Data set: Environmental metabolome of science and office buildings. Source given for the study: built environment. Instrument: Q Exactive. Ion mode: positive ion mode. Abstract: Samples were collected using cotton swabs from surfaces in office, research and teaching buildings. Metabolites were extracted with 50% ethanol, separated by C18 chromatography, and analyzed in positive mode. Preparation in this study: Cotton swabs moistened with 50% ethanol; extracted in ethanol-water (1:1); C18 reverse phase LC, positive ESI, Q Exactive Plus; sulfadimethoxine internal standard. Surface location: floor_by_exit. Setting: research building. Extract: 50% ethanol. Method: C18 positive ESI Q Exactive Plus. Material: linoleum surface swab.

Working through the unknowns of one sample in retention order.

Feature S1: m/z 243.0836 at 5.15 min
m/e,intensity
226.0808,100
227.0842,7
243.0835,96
Candidate ion formulas, none certain: C15H15OS+ 0.34; C9H16NaO6+ 0.09.

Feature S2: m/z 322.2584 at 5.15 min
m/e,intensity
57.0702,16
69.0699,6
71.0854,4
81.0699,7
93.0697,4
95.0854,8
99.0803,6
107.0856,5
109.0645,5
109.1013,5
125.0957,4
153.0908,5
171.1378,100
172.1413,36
Best ion formula, uncertain: C16H36NO5+. This spectrum alone may not be enough to confirm it.
Assigned peaks: 57.0702 C4H9+; 69.0699 C5H9+; 71.0854 C5H11+; 81.0699 C6H9+; 93.0697 C7H9+; 95.0854 C7H11+; 99.0803 C6H11O+; 107.0856 C8H11+; 109.0645 C7H9O+; 109.1013 C8H13+; 125.0957 C8H13O+; 153.0908 C9H13O2+; 171.1378 C10H19O2+

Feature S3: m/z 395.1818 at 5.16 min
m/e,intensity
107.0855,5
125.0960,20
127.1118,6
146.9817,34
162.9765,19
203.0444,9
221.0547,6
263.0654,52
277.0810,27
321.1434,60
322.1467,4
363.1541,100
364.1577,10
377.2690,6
Small ions: 127.1118 C8H15O+, 125.0960 C8H13O+.

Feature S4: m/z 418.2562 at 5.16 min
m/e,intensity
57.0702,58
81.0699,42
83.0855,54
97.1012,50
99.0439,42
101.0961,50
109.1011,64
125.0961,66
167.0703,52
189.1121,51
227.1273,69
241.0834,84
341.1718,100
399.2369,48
Small ions: 167.0703 C9H11O3+, 125.0961 C8H13O+, 109.1011 C8H13+, 101.0961 C6H13O+, 99.0439 C5H7O2+, 97.1012 C7H13+, 83.0855 C6H11+, 81.0699 C6H9+, 57.0702 C4H9+. Candidate ion formulas, none certain: C22H37NNaO5+ 0.22.

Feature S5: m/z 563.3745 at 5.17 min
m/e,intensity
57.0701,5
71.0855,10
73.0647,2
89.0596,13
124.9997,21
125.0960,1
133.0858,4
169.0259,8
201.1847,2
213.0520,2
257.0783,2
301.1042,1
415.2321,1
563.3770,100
[M+Na]+ of C27H56O10, probably PPG (9), CC(O)COC(C)COC(C)COC(C)COC(C)COC(C)COC(C)COC(C)COC(C)CO. Likely class: Organooxygen compounds. Another ion of the same compound would help confirm this.
Assigned peaks: 57.0701 C4H9+; 71.0855 C5H11+; 73.0647 C4H9O+; 89.0596 C4H9O2+ from *COC(C)CO; 125.0960 C8H13O+; 133.0858 C6H13O3+; 201.1847 C12H25O2+; 563.3770 precursor

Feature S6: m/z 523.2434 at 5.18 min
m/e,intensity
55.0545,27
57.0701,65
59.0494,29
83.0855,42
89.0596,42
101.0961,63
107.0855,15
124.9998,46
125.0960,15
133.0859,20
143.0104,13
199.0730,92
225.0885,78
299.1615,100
Small ions: 133.0859 C6H13O3+, 125.0960 C8H13O+, 107.0855 C8H11+, 101.0961 C6H13O+, 89.0596 C4H9O2+, 83.0855 C6H11+, 59.0494 C3H7O+, 57.0701 C4H9+, 55.0545 C4H7+. Often a marker: 133.0859 (polyethylene glycol unit), 89.0596 (polyethylene glycol unit); isomers are possible.

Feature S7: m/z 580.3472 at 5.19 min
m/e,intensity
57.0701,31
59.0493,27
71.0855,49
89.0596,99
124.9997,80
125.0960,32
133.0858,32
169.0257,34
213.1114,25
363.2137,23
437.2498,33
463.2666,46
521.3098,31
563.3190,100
Mass differences fit NH3 to 563.3190. Small ions: 133.0858 C6H13O3+, 125.0960 C8H13O+, 89.0596 C4H9O2+, 71.0855 C5H11+, 59.0493 C3H7O+, 57.0701 C4H9+. Often a marker: 133.0858 (polyethylene glycol unit), 89.0596 (polyethylene glycol unit); isomers are possible. Candidate ion formulas, none certain: C29H51NNaO9+ 0.14.

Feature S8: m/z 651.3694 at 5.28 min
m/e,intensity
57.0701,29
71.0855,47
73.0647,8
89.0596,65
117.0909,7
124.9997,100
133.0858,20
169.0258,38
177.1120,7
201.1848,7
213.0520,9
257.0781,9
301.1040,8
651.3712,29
Small ions: 133.0858 C6H13O3+, 117.0909 C6H13O2+, 89.0596 C4H9O2+, 73.0647 C4H9O+, 71.0855 C5H11+, 57.0701 C4H9+. Often a marker: 133.0858 (polyethylene glycol unit), 89.0596 (polyethylene glycol unit); isomers are possible. Candidate ion formulas, none certain: C33H56NaO11+ 0.15.

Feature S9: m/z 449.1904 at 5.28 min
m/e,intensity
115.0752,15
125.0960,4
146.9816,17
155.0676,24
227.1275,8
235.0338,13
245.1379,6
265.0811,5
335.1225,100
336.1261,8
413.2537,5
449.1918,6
Small ions: 115.0752 C6H11O2+. Candidate ion formulas, none certain: C18H35NaO9P+ 0.18.

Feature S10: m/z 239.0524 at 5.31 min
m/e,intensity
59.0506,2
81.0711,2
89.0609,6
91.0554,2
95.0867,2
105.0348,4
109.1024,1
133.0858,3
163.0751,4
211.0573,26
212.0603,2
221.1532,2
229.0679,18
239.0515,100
Best ion formula, uncertain: C9H12NaO6+.

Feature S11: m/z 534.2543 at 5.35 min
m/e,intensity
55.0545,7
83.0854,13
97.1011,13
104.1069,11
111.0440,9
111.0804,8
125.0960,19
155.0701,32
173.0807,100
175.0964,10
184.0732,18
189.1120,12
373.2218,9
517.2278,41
The ion is C24H40NO12+. A better scan would help confirm this.
Assigned peaks: 55.0545 C4H7+; 83.0854 C6H11+; 97.1011 C7H13+; 111.0440 C6H7O2+; 111.0804 C7H11O+; 125.0960 C8H13O+; 155.0701 C8H11O3+; 173.0807 C8H13O4+; 175.0964 C8H15O4+; 184.0732 C9H12O4+•; 189.1120 C9H17O4+; 373.2218 C19H33O7+; 517.2278 C24H37O12+

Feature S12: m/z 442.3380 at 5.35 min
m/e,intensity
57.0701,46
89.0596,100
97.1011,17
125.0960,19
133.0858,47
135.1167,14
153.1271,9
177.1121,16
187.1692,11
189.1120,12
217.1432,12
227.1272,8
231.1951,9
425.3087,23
Small ions: 153.1271 C10H17O+, 135.1167 C10H15+, 133.0858 C6H13O3+, 125.0960 C8H13O+, 97.1011 C7H13+, 89.0596 C4H9O2+, 57.0701 C4H9+. Often a marker: 133.0858 (polyethylene glycol unit), 89.0596 (polyethylene glycol unit); isomers are possible.

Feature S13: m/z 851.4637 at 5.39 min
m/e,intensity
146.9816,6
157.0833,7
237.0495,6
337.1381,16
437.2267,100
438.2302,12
Likely formula C18H39O8P ([2M+Na]+, ion C36H78NaO16P2+). Another ion of the same compound would help confirm this.
Assigned peaks: 157.0833 C6H14NaO3+; 237.0495 C6H15NaO6P+; 337.1381 C12H27NaO7P+

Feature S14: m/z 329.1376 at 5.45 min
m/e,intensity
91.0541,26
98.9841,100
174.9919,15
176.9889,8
Best ion formula, uncertain: C19H21O5+. Some main peaks are unassigned, so the spectrum may be mixed.

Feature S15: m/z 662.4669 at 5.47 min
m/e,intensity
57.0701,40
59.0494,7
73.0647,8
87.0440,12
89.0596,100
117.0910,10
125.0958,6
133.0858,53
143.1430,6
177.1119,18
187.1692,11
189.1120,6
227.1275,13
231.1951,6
[M+NH4]+ of C31H64O13; best candidate, uncertain: CCCCCCCOCCOCCOCCOCCOCCOCCOCCOCCOCCOCCOCCOCCO. A better scan would help confirm this.
Assigned peaks: 57.0701 C4H9+; 59.0494 C3H7O+; 73.0647 C4H9O+; 87.0440 C4H7O2+; 89.0596 C4H9O2+; 117.0910 C6H13O2+; 125.0958 C8H13O+; 133.0858 C6H13O3+; 143.1430 C9H19O+; 177.1119 C8H17O4+; 187.1692 C11H23O2+; 189.1120 C9H17O4+; 227.1275 C12H19O4+; 231.1951 C13H27O3+
Chance of each structure for C31H64O13 [M+NH4]+: CCCCCCCOCCOCCOCCOCCOCCOCCOCCOCCOCCOCCOCCOCCO 54%; none of these 46%

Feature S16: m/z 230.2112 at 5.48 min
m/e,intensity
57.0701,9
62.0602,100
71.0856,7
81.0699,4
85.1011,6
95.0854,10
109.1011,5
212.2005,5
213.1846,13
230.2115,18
Tentatively N-(2-hydroxyethyl)undecanamide, CCCCCCCCCCC(=O)NCCO or a related isomer (C13H27NO2, [M+H]+). Likely class: Organonitrogen compounds.
Assigned peaks: 57.0701 C4H9+; 62.0602 C2H8NO+; 71.0856 C5H11+; 81.0699 C6H9+; 85.1011 C6H13+; 95.0854 C7H11+; 109.1011 C8H13+; 212.2005 C13H26NO+; 213.1846 C13H25O2+; 230.2115 precursor
Chance of each structure for C13H27NO2 [M+H]+: N-(2-hydroxyethyl)undecanamide, CCCCCCCCCCC(=O)NCCO 51%; 2-aminoethyl undecanoate, CCCCCCCCCCC(=O)OCCN 4%; none of these 45%

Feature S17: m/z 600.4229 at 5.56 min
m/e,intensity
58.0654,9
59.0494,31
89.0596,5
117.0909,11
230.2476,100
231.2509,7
Small ions: 117.0909 C6H13O2+, 89.0596 C4H9O2+, 59.0494 C3H7O+, 58.0654 C3H8N+. Candidate ion formulas, none certain: C36H58NO6+ 0.16.

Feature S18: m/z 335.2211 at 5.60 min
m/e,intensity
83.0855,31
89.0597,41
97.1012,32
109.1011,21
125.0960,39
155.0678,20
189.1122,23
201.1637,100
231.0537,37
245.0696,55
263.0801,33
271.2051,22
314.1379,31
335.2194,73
Likely formula C20H30O4 ([M+H]+, ion C20H31O4+). A better scan would help confirm this.
Assigned peaks: 83.0855 C6H11+; 97.1012 C7H13+; 109.1011 C8H13+; 125.0960 C8H13O+; 189.1122 C9H17O4+; 201.1637 C15H21+; 271.2051 C19H27O+; 335.2194 precursor
Chance of each structure for C20H30O4 [M+H]+: C=CC1(C)CC(O)C2(CCC3C(C)(C(=O)O)CCCC3(C)C2=O)C1 21%; CC1(C(=O)O)CCCC2(C)C3CCC4CC3(CCC12)CC4C(=O)O 9%; Agathic acid, C=C1CCC2C(C)(C(=O)O)CCCC2(C)C1CCC(C)=CC(=O)O 5%; CC12CCC3C4(C)CCCC(C)(C(=O)O)C4CCC3(C1)C(O)C2=O 4%; CC1C(=O)C23CCC4C(C)(C(=O)O)CCCC4(C)C2(O)CCC1C3 3%; none of these 58%

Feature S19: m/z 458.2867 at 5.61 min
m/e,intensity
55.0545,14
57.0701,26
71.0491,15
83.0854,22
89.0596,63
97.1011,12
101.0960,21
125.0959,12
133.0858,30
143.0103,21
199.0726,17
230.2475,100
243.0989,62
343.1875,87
Best ion formula, uncertain: C22H40N3O7+. This spectrum alone may not be enough to confirm it.
Assigned peaks: 55.0545 C4H7+; 57.0701 C4H9+; 71.0491 C4H7O+; 83.0854 C6H11+; 89.0596 C4H9O2+; 97.1011 C7H13+; 101.0960 C6H13O+; 125.0959 C8H13O+; 133.0858 C6H13O3+; 230.2475 C14H32NO+; 343.1875 C19H25N3O3+•

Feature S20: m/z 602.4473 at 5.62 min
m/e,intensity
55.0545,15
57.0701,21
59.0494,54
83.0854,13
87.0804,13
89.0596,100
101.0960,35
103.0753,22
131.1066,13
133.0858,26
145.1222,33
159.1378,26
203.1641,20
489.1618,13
Tentatively CCCCCOCCOCCOCCOCCOCCOCCOCCOCCOCCOCCOCCCC or a related isomer (C29H60O11, [M+NH4]+). Likely class: Organooxygen compounds.
Assigned peaks: 55.0545 C4H7+; 57.0701 C4H9+; 59.0494 C3H7O+; 83.0854 C6H11+; 87.0804 C5H11O+; 89.0596 C4H9O2+; 101.0960 C6H13O+; 103.0753 C5H11O2+; 131.1066 C7H15O2+; 133.0858 C6H13O3+; 145.1222 C8H17O2+; 159.1378 C9H19O2+; 203.1641 C11H23O3+

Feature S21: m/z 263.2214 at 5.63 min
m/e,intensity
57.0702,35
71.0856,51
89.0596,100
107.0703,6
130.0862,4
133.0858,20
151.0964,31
[M+H]+ of C14H30O4, probably 2-[2-(2-octoxyethoxy)ethoxy]ethanol, CCCCCCCCOCCOCCOCCO. Likely class: Organooxygen compounds.
Assigned peaks: 57.0702 C4H9+ from *CCCC; 71.0856 C5H11+ from *CCCCC; 107.0703 C4H11O3+ from *OCCOCCO; 151.0964 C6H15O4+ from *OCCOCCOCCO
Chance of each structure for C14H30O4 [M+H]+: 2-[2-(2-octoxyethoxy)ethoxy]ethanol, CCCCCCCCOCCOCCOCCO 70%; 2-[2-[2-(2-ethylhexoxy)ethoxy]ethoxy]ethanol, CCCCC(CC)COCCOCCOCCO 4%; none of these 26%

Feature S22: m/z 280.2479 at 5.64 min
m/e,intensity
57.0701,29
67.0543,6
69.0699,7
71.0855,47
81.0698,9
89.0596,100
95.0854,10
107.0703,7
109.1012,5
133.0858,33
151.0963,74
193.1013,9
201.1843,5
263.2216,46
[M+NH4]+ of C14H30O4; best candidate, uncertain: 2-[2-(2-octoxyethoxy)ethoxy]ethanol, CCCCCCCCOCCOCCOCCO. Likely class: Organooxygen compounds.
Assigned peaks: 57.0701 C4H9+; 67.0543 C5H7+; 69.0699 C5H9+; 71.0855 C5H11+; 81.0698 C6H9+; 95.0854 C7H11+; 107.0703 C4H11O3+; 109.1012 C8H13+; 151.0963 C6H15O4+; 201.1843 C12H25O2+; 263.2216 C14H31O4+
Chance of each structure for C14H30O4 [M+NH4]+: 2-[2-(2-octoxyethoxy)ethoxy]ethanol, CCCCCCCCOCCOCCOCCO 58%; 2-[2-[2-(2-ethylhexoxy)ethoxy]ethoxy]ethanol, CCCCC(CC)COCCOCCOCCO 4%; none of these 38%

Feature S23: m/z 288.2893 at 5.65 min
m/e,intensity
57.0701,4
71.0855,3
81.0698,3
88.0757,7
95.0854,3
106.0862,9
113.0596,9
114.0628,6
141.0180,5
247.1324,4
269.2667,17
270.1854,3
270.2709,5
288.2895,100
Best ion formula, uncertain: C17H38NO2+.

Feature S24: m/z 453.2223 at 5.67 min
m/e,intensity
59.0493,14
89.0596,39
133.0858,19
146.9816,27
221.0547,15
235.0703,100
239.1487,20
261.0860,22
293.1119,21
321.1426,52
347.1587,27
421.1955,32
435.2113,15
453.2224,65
Likely formula C18H39O9P ([M+Na]+, ion C18H39NaO9P+). Another ion of the same compound would help confirm this.
Assigned peaks: 59.0493 C3H7O+; 89.0596 C4H9O2+; 133.0858 C6H13O3+; 146.9816 C2H5NaO4P+; 221.0547 C6H15NaO5P+; 235.0703 C7H17NaO5P+; 239.1487 C10H23O6+; 261.0860 C9H19NaO5P+; 293.1119 C10H23NaO6P+; 321.1426 C12H27NaO6P+; 347.1587 C14H29NaO6P+; 421.1955 C17H35NaO8P+; 435.2113 C18H37NaO8P+; 453.2224 precursor

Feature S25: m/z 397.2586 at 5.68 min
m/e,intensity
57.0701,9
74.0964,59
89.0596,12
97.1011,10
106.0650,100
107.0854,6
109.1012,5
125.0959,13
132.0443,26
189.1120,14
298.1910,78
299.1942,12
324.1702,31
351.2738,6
Likely formula C23H32N4O2 ([M+H]+, ion C23H33N4O2+). Likely class: Benzene and substituted derivatives. A better scan would help confirm this.
Assigned peaks: 57.0701 C4H9+; 74.0964 C4H12N+; 97.1011 C7H13+; 106.0650 C7H8N+; 107.0854 C8H11+; 109.1012 C8H13+; 125.0959 C8H13O+; 132.0443 C8H6NO+; 298.1910 C18H24N3O+; 324.1702 C19H22N3O2+
Chance of each structure for C23H32N4O2 [M+H]+: CCCCNC(=O)Nc1ccc(Cc2ccc(NC(=O)NCCCC)cc2)cc1 42%; CC(C)CNC(=O)Nc1ccc(Cc2ccc(NC(=O)NCC(C)C)cc2)cc1 10%; none of these 48%

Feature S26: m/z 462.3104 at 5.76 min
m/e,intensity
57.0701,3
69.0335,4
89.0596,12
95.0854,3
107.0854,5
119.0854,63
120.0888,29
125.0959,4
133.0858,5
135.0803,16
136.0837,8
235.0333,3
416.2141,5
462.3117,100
Small ions: 135.0803 C9H11O+, 133.0858 C6H13O3+, 125.0959 C8H13O+, 119.0854 C9H11+, 107.0854 C8H11+, 89.0596 C4H9O2+, 69.0335 C4H5O+. Often a marker: 89.0596 (polyethylene glycol unit); isomers are possible.

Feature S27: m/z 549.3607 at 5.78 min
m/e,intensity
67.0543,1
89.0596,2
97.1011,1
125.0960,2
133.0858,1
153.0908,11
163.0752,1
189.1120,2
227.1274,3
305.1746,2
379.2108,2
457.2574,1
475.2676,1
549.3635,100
[M+Na]+ of C26H54O10; best candidate, uncertain: CCCCCCCCOCCOCCOCCOCCOCCOCCOCCOCCOCCO. Likely class: Organooxygen compounds. Another ion of the same compound would help confirm this.
Assigned peaks: 67.0543 C5H7+; 89.0596 C4H9O2+; 97.1011 C7H13+; 125.0960 C8H13O+; 133.0858 C6H13O3+; 153.0908 C9H13O2+; 163.0752 C10H11O2+; 189.1120 C9H17O4+; 227.1274 C12H19O4+; 549.3635 precursor

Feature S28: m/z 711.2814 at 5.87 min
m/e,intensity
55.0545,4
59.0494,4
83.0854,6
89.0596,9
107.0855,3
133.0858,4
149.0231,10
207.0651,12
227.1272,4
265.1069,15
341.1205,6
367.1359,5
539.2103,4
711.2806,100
Best ion formula, uncertain: C32H48NaO16+. Another ion of the same compound would help confirm this.
Assigned peaks: 55.0545 C4H7+; 59.0494 C3H7O+; 83.0854 C6H11+; 89.0596 C4H9O2+; 107.0855 C8H11+; 133.0858 C6H13O3+; 149.0231 C8H5O3+; 207.0651 C11H11O4+; 227.1272 C12H19O4+; 265.1069 C14H17O5+; 341.1205 C14H22NaO8+; 367.1359 C16H24NaO8+; 711.2806 precursor

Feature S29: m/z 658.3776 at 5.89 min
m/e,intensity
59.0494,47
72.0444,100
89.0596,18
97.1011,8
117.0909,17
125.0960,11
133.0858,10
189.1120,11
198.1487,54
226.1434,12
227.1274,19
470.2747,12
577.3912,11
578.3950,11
Candidate ion formulas, none certain: C33H56NO12+ 0.87. Assuming C33H56NO12+: main product ions: 470.2747 C24H40NO8+, 227.1274 C12H19O4+, 226.1434 C12H20NO3+, 198.1487 C11H20NO2+, 189.1120 C9H17O4+, 133.0858 C6H13O3+, 125.0960 C8H13O+, 117.0909 C6H13O2+, 97.1011 C7H13+, 89.0596 C4H9O2+, 72.0444 C3H6NO+, 59.0494 C3H7O+.
